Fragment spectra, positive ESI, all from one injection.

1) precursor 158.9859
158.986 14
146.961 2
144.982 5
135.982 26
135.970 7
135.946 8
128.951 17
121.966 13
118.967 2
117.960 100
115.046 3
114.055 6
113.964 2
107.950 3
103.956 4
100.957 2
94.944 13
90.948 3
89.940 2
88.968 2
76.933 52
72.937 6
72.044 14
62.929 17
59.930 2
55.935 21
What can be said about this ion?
Reads as inorganic or metal-containing ion. tR 175 s.

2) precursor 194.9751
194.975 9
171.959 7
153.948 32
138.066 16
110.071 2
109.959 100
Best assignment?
Reads as inorganic or metal-containing ion. A better scan would help confirm this. tR 176 s.

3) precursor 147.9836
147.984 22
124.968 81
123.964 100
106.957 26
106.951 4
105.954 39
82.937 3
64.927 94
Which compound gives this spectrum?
Reads as inorganic or metal-containing ion. tR 177 s.

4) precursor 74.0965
74.096 100 C4H12N+ (precursor)
57.070 15 C4H9+ loss of NH3
57.034 2
56.050 2
53.002 1
What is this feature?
The ion is C4H12N+. tR 180 s.

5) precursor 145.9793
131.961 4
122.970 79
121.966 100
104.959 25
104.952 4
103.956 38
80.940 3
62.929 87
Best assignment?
Reads as inorganic or metal-containing ion. tR 181 s.

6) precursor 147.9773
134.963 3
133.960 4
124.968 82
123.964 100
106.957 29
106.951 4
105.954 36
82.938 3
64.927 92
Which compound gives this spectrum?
Reads as inorganic or metal-containing ion. tR 183 s.

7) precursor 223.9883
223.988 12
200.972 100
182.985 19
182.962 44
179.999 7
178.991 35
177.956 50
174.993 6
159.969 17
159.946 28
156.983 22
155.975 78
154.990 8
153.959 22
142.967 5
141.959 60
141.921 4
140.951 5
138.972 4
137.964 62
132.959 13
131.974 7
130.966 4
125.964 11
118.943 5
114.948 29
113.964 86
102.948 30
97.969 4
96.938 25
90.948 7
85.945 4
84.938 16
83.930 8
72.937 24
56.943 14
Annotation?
Reads as inorganic or metal-containing ion. tR 185 s.

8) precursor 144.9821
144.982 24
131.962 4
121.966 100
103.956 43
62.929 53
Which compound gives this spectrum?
Reads as inorganic or metal-containing ion. tR 189 s.

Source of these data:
Mass spectrometer: Q Exactive
Method: Q Exactive, positive mode, ddMS2
Run type: blank
Project: Mice GIMap Oesophagus Positive
